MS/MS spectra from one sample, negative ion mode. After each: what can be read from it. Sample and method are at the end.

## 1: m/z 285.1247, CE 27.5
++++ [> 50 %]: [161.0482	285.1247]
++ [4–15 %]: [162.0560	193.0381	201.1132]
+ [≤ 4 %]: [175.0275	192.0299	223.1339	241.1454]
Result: Likely formula C16H18N2O3 ([M-H]-, ion C16H17N2O3-). Estimated probability 0.75.
Annotated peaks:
  m/z 161.0482 C9H7NO2-•
  m/z 162.0560 C9H8NO2-
  m/z 285.1247 C16H17N2O3- (precursor)

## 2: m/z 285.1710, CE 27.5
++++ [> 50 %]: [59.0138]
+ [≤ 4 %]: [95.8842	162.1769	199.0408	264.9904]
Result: Likely formula C15H26O5 ([M-H]-, ion C15H25O5-). Estimated probability 0.80.
Annotated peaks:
  m/z 59.0138 C2H3O2-

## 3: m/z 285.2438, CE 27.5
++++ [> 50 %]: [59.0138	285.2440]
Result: Ion formula probably C17H33O3-. Estimated probability 0.89.
Annotated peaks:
  m/z 59.0138 C2H3O2-
  m/z 285.2440 C17H33O3- (precursor)

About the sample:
Organism listed for the study: Coptis chinensis
Mass spectrometer: Q Exactive
Dataset: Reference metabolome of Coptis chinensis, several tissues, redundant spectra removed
